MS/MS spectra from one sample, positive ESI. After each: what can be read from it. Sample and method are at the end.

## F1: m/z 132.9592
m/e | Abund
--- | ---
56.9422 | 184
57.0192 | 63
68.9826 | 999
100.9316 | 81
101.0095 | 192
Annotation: Reads as inorganic or metal-containing ion. (p = 0.80). Observed at 13.6 min.

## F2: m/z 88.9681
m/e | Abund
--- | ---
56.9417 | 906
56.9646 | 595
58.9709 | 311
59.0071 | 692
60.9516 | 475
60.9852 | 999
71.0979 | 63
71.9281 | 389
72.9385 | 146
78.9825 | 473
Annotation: Reads as inorganic or metal-containing ion. (p = 0.80). Observed at 13.5 min.

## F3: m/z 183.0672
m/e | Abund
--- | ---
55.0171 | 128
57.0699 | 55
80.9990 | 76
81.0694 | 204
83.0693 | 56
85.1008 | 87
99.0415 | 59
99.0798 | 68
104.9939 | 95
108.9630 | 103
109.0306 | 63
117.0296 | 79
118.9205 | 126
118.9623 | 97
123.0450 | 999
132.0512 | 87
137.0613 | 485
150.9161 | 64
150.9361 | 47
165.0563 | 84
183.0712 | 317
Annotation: Likely formula C9H10O4 ([M+H]+, ion C9H11O4+). This scan alone may not settle the call. (p = 0.80). Observed at 13.9 min.
Peaks:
55.0171 = C3H3O+
81.0694 = C6H9+
123.0450 = C7H7O2+ loss of C2H4O2

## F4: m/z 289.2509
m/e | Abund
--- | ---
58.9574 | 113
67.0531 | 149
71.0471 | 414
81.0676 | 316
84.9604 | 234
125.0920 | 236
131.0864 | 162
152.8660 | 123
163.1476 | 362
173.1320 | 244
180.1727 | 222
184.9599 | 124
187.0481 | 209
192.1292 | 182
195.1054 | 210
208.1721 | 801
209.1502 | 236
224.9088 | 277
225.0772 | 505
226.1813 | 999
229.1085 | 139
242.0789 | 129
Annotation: Not annotated. Observed at 13.2 min.

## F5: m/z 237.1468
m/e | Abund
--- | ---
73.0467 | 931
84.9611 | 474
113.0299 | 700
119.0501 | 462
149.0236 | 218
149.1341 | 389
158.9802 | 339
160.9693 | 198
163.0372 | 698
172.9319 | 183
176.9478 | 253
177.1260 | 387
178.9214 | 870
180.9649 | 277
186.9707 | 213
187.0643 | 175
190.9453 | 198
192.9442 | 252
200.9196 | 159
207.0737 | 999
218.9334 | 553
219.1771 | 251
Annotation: Neutral losses: C2H4O2 to 177.1260. Observed at 13.6 min.

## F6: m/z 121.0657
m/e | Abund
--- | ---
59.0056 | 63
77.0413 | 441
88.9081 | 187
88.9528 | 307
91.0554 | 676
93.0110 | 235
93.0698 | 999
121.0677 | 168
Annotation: Tentative composition C8H9O+. This scan alone may not settle the call. (p = 0.72). Observed at 13.4 min.
Peaks:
91.0554 = C7H7+ loss of CH2O
93.0698 = C7H9+ loss of CO

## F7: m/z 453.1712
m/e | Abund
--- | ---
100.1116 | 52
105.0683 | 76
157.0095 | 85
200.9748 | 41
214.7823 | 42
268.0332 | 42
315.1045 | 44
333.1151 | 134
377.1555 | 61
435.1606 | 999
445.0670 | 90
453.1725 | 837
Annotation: Formula candidates: C21H29N2O7S+ (score 0.40, explains 60%). Neutral losses: H2O to 435.1606. Observed at 13.4 min.

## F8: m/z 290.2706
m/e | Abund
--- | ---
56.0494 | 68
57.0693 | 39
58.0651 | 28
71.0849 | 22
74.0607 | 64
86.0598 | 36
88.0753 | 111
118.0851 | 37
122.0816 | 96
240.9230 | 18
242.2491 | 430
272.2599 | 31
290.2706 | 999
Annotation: [M+H]+ of C16H35NO3; a weak lead is N,N-bis(2-hydroxyethyl)dodecan-1-amine oxide, CCCCCCCCCCCC[N+]([O-])(CCO)CCO or something close to it. (p = 0.51). Observed at 13.9 min.
Peaks:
56.0494 = C3H6N+
57.0693 = C4H9+
58.0651 = C3H8N+
71.0849 = C5H11+
74.0607 = C3H8NO+
86.0598 = C4H8NO+
88.0753 = C4H10NO+
122.0816 = C4H12NO3+
242.2491 = C15H32NO+ loss of CH4O2
272.2599 = C16H34NO2+ loss of H2O
290.2706 = C16H36NO3+ precursor
Structure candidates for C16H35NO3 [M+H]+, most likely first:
N,N-bis(2-hydroxyethyl)dodecan-1-amine oxide, CCCCCCCCCCCC[N+]([O-])(CCO)CCO (49%)
other (51%)

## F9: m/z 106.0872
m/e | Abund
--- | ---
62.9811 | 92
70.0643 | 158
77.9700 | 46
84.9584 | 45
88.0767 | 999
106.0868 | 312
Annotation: Likely Diethanolamine, OCCNCCO (C4H11NO2, [M+H]+). Likely class: Organonitrogen compounds. This scan alone may not settle the call. (p = 0.82). Observed at 13.8 min.
Peaks:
88.0767 = C4H10NO+ loss of H2O
106.0868 = C4H12NO2+ precursor
Structure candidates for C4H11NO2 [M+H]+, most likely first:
Diethanolamine, OCCNCCO (82%)
other (18%)

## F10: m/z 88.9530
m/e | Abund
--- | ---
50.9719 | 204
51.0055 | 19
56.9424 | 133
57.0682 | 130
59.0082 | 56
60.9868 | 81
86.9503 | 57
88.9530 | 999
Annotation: Reads as inorganic or metal-containing ion. This scan alone may not settle the call. (p = 0.78). Observed at 13.5 min.

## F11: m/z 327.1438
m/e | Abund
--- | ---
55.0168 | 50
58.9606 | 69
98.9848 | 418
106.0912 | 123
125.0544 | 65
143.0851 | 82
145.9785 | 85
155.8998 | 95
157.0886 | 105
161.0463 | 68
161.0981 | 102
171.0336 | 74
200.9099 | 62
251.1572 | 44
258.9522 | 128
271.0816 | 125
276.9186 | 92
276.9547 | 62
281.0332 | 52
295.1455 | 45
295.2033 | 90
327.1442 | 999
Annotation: The ion is C14H24NaO7+. This ion alone may not settle the call. Observed at 13.5 min.

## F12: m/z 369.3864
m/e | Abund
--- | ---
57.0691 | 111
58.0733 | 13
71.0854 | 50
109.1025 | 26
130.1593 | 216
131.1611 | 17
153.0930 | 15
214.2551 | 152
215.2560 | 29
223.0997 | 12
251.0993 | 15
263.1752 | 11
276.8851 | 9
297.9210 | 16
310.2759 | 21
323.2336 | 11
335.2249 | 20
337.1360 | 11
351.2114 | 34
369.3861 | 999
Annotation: Tentative composition C23H49N2O+. This scan alone may not settle the call. (p = 0.70). Observed at 13.5 min.
Peaks:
57.0691 = C4H9+
71.0854 = C5H11+
109.1025 = C8H13+
130.1593 = C8H20N+
369.3861 = C23H49N2O+ precursor

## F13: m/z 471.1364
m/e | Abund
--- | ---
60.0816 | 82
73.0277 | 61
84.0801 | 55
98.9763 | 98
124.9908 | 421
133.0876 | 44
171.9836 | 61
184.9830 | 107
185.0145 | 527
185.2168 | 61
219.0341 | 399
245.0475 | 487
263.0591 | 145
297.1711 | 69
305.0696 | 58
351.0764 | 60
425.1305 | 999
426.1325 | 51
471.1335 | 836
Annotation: Neutral losses: CH2O2 to 425.1305. Observed at 13.4 min.

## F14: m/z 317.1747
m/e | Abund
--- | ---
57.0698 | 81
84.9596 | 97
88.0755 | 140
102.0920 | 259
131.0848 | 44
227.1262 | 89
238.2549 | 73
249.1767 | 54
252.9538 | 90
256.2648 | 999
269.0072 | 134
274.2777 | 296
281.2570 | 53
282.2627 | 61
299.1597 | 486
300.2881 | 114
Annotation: Unassigned. Observed at 13.9 min.

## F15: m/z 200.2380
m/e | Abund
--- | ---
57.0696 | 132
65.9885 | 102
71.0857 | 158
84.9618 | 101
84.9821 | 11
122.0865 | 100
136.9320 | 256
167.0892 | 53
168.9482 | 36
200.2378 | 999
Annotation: Tentative composition C13H30N+. This scan alone may not settle the call. Observed at 14.0 min.

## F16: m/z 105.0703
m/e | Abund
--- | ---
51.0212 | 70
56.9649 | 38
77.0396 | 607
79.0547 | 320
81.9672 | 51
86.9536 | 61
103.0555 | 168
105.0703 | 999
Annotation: The ion is C8H9+. This scan alone may not settle the call. (p = 0.98). Observed at 13.3 min.
Peaks:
77.0396 = C6H5+ loss of C2H4
79.0547 = C6H7+ loss of C2H2
105.0703 = C8H9+ precursor

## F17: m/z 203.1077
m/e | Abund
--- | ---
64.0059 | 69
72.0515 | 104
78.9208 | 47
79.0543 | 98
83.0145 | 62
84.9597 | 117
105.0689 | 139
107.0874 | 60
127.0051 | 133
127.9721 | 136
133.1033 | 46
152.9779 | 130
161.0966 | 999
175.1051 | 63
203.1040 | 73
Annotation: Likely formula C13H14O2 ([M+H]+, ion C13H15O2+). (p = 0.86). Observed at 13.9 min.
Peaks:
79.0543 = C6H7+
161.0966 = C11H13O+ loss of C2H2O
Structure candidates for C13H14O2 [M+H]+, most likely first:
octadecanoyl-[ACP], C=C(C)C1Cc2cc(C(C)=O)ccc2O1 (22%)
1-(2-propyl-1-benzofuran-5-yl)ethanone, CCCc1cc2cc(C(C)=O)ccc2o1 (5%)
CC(=O)c1ccc2c(c1)C=CC(C)(C)O2 (4%)
other (69%)

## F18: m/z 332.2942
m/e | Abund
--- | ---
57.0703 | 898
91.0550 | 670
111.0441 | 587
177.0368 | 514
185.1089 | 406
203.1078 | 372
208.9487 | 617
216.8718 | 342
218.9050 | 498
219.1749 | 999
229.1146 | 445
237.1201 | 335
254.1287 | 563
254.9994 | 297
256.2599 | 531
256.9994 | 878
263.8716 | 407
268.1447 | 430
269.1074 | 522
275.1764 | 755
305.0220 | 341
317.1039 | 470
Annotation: Tentative composition C20H39NNaO+. This ion alone may not settle the call. Some main peaks are unassigned, so the spectrum may be mixed. Observed at 13.6 min.

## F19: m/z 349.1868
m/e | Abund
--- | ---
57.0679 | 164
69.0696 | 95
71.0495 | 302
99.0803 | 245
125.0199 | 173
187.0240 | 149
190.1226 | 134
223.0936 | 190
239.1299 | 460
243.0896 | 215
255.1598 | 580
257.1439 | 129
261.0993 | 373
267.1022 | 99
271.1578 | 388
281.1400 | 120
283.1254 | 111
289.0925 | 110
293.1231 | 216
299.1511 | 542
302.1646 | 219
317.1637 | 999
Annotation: Neutral losses: C4H8 to 293.1231. Observed at 13.9 min.

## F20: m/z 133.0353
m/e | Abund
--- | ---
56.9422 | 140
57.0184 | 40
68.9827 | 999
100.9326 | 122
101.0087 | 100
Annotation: Probably not a sample metabolite as such: magnesium adduct ion, MgC3H9O4+. (p = 0.74). Observed at 13.5 min.

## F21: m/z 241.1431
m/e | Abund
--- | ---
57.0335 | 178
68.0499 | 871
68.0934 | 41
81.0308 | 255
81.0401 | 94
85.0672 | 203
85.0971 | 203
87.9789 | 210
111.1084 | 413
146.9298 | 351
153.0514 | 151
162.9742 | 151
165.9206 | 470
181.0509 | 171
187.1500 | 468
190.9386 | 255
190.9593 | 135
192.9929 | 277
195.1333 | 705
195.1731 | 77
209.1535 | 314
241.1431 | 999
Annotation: No confident match or formula. Observed at 13.4 min.

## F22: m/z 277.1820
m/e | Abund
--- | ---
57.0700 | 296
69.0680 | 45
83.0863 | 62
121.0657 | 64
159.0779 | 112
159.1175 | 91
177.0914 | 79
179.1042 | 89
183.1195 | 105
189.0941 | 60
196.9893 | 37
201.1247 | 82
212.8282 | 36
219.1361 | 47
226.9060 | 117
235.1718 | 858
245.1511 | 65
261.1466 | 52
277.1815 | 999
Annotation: The ion is C17H25O3+. This scan alone may not settle the call. Observed at 13.9 min.

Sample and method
Sample origin: Mus musculus
Acquired on: 6545 Q-TOF LC/MS
Extract: chloroform-methanol-water (1:3:1)
Latitude and longitude as deposited: 40.00 N, 83.02 W
Treatment: IL-4 engineered extracellular vesicles
Health: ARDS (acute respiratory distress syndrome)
Material: bronchoalveolar lavage fluid
Dataset: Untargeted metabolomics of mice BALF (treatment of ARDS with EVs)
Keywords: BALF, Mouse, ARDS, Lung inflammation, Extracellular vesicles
